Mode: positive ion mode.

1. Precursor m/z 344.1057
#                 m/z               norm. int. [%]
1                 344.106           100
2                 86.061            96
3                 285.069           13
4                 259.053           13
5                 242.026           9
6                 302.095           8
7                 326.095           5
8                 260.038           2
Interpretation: Ion C17H18N3O3S+, likely [M+H]+ of C17H17N3O3S; structure open. Observed at 5.8 min.
Peak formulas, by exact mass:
86.061: C4H8NO+
285.069: C15H13N2O2S+
344.106: C17H18N3O3S+ precursor

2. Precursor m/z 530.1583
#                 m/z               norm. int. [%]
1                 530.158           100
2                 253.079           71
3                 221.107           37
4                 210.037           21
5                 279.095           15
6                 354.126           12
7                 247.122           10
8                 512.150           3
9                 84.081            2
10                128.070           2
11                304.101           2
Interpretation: Ion C25H28N3O8S+, likely [M+H]+ of C25H27N3O8S; structure open. Observed at 5.3 min.

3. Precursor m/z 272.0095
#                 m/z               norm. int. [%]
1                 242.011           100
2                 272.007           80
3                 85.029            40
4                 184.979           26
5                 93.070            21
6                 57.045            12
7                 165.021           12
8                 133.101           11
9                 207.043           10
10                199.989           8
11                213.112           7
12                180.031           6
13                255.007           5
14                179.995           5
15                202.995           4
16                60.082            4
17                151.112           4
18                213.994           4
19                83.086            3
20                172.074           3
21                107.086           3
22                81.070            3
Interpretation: Small ions: 85.029 C4H5O2+. Observed at 5.3 min.

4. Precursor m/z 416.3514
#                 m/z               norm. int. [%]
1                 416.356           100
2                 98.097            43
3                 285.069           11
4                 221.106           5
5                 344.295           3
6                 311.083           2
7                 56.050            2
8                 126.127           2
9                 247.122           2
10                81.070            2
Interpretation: [M+H]+ of C27H45NO2; a weak lead is Hupehenine, CC1CCC2C(C)C3CCC4C(CC5C4CC(O)C4CC(O)CCC45C)C3CN2C1 or something close to it. Observed at 5.5 min.
Peak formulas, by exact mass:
56.050: C3H6N+
98.097: C6H12N+
344.295: C23H38NO+
416.356: C27H46NO2+ precursor
Possible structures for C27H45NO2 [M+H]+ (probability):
Hupehenine, CC1CCC2C(C)C3CCC4C(CC5C4CC(O)C4CC(O)CCC45C)C3CN2C1 (47%)
Teinemine, CC1CCC(C(C)C2C(O)CC3C4CC=C5CC(O)CCC5(C)C4CCC32C)NC1 (15%)
none of these (38%)

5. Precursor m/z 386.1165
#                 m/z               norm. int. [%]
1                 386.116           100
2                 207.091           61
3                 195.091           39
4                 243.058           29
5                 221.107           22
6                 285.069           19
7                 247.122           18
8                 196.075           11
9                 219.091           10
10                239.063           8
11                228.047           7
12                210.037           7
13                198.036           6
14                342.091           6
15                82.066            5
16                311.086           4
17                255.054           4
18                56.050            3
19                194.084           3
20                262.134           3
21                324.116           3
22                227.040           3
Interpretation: Tentative composition C19H20N3O4S+. Observed at 5.7 min.
Peak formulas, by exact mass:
56.050: C3H6N+
82.066: C5H8N+
195.091: C13H11N2+
207.091: C14H11N2+
210.037: C13H8NS+
219.091: C15H11N2+
262.134: C17H16N3+
311.086: C17H15N2O2S+
342.091: C17H16N3O3S+
386.116: C19H20N3O4S+ precursor
Possible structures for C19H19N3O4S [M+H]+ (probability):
O=C(O)CN1CCN(C2=Nc3ccccc3S(=O)(=O)c3ccccc32)CC1 (in silico) (6%)
O=C(O)C[N+]1([O-])CCN(C2=Nc3ccccc3[S+]([O-])c3ccccc32)CC1 (in silico) (5%)
none of these (89%)

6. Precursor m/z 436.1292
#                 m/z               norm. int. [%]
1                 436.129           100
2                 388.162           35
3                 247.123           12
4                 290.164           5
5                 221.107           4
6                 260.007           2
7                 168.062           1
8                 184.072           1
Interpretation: The ion is C21H23N3NaO4S+. Another ion of the same compound would help confirm this. Observed at 5.3 min.

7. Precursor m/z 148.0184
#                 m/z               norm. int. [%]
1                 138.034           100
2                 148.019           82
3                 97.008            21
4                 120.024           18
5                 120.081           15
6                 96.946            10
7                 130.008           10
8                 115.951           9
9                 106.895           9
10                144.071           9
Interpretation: Precursor loses CO to 120.024. Observed at 6.5 min.

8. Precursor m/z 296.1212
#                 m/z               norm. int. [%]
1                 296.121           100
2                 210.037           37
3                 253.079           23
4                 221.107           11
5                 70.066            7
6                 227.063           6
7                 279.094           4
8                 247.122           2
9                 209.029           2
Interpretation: The ion is C17H18N3S+. Observed at 5.4 min.

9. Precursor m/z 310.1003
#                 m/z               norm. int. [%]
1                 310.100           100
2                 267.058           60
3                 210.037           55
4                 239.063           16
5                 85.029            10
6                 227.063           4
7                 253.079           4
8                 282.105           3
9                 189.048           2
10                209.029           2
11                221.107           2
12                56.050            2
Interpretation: Tentative composition C17H16N3OS+. Another ion of the same compound would help confirm this. Observed at 5.6 min.

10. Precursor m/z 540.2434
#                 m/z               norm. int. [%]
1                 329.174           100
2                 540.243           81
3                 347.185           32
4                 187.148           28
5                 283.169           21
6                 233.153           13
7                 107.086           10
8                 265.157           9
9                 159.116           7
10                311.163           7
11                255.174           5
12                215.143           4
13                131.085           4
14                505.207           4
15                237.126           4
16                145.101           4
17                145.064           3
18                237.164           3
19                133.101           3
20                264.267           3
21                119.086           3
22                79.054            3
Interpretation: Ion C26H38NO11+, likely [M+NH4]+ of C26H34O11; structure open. Observed at 5.6 min.

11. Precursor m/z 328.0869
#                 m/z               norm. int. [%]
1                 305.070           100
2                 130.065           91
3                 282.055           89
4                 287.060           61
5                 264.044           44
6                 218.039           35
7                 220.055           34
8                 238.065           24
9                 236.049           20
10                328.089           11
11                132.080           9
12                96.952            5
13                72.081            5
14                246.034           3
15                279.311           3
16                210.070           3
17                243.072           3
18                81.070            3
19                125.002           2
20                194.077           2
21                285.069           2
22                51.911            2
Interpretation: Small ions: 72.081 C4H10N+. Observed at 5.9 min.

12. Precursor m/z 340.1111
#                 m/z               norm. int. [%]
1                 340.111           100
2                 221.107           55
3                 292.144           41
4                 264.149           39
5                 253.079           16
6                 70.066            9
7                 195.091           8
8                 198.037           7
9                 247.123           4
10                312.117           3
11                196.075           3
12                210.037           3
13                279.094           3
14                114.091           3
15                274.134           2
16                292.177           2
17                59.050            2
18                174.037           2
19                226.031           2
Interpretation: Small ions: 114.091 C6H12NO+, 70.066 C4H8N+. Observed at 5.7 min.

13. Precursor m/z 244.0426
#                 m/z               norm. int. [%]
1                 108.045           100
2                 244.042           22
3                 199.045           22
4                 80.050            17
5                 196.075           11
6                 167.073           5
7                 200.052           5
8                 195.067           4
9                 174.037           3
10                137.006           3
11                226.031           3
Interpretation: Ion C13H10NO2S+, likely [M+H]+ of C13H9NO2S; structure open. Observed at 5.9 min.
Peak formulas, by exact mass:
80.050: C5H6N+
108.045: C6H6NO+
196.075: C13H10NO+
199.045: C12H9NS+•
244.042: C13H10NO2S+ precursor

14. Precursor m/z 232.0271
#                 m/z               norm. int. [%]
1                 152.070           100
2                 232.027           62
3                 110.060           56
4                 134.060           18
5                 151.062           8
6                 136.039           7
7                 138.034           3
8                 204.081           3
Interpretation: Tentatively Paracetamol sulfate, CC(=O)Nc1ccc(OS(=O)(=O)O)cc1 (C8H9NO5S, [M+H]+). Observed at 5.4 min.
Peak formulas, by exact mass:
110.060: C6H8NO+
134.060: C8H8NO+
136.039: C7H6NO2+
152.070: C8H10NO2+
232.027: C8H10NO5S+ precursor
Possible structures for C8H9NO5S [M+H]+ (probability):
Paracetamol sulfate, CC(=O)Nc1ccc(OS(=O)(=O)O)cc1 (56%)
none of these (44%)

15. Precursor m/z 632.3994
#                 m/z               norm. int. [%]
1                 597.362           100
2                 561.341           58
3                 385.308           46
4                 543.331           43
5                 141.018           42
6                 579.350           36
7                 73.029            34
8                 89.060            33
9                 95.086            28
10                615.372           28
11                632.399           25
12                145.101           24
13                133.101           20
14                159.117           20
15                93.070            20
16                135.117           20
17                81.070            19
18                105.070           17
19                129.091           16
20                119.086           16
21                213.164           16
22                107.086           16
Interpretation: Ion C32H58NO11+, likely [M+NH4]+ of C32H54O11; structure open. Observed at 5.8 min.
Peak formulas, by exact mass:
73.029: C3H5O2+
81.070: C6H9+
89.060: C4H9O2+
93.070: C7H9+
95.086: C7H11+
105.070: C8H9+
107.086: C8H11+
119.086: C9H11+
129.091: C7H13O2+
133.101: C10H13+
135.117: C10H15+
141.018: C6H5O4+
145.101: C11H13+
159.117: C12H15+
213.164: C16H21+
632.399: C32H58NO11+ precursor

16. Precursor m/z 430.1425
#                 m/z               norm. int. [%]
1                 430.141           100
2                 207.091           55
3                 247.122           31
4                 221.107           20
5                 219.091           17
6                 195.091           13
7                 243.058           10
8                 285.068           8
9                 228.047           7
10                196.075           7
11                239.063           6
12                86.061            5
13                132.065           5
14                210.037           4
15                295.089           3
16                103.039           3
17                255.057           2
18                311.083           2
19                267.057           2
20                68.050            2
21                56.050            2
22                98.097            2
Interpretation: Small ions: 103.039 C4H7O3+, 86.061 C4H8NO+. Observed at 5.4 min.

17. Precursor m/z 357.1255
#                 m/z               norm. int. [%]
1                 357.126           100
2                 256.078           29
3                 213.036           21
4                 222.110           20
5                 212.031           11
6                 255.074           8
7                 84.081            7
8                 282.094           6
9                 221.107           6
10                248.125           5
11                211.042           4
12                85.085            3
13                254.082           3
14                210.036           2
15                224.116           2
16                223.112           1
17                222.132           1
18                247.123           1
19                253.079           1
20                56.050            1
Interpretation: Precursor loses C2H5NO2 to 282.094. Small ions: 84.081 C5H10N+. Observed at 5.6 min.

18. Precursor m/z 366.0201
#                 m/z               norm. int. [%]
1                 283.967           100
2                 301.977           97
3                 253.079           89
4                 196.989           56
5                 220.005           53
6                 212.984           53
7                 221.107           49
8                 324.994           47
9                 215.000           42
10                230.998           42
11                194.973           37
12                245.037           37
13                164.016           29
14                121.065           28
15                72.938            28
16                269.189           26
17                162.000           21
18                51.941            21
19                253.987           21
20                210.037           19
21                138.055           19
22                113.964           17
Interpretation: Small ions: 121.065 C8H9O+. Formula candidates: C16H11Cl2FN3O2+ (score 0.42, explains 66%). Observed at 5.6 min.

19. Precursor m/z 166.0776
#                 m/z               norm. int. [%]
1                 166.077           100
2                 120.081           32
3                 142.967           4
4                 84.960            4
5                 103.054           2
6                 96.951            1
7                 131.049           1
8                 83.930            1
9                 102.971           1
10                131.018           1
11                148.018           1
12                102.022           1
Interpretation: Unassigned. Observed at 6.2 min.

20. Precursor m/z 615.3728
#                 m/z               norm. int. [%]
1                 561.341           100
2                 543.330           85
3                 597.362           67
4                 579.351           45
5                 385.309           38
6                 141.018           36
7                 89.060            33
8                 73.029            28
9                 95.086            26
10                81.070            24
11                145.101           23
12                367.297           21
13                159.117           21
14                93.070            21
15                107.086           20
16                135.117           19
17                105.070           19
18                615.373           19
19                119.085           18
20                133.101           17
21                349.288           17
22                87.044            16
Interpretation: Ion C32H55O11+, likely [M+H]+ of C32H54O11; structure open. Observed at 5.8 min.
Peak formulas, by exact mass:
73.029: C3H5O2+
81.070: C6H9+
87.044: C4H7O2+
89.060: C4H9O2+
93.070: C7H9+
95.086: C7H11+
105.070: C8H9+
107.086: C8H11+
119.085: C9H11+
133.101: C10H13+
135.117: C10H15+
141.018: C6H5O4+
145.101: C11H13+
159.117: C12H15+
615.373: C32H55O11+ precursor

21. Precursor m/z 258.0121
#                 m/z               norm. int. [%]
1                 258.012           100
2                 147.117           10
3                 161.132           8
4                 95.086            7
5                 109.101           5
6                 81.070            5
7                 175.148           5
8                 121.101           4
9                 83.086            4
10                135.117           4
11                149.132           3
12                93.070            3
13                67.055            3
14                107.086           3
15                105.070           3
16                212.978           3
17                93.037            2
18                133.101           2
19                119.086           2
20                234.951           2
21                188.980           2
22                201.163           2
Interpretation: Unknown. Observed at 6.3 min.

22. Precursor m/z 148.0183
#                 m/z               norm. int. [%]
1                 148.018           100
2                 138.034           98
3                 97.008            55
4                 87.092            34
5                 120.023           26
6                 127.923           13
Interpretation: Precursor loses CO to 120.023. Observed at 5.5 min.

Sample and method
Species: Homo sapiens
Study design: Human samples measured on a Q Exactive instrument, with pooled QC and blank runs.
Sample: method: Q Exactive
Dataset: data grenoble-08-06-2020-blabla
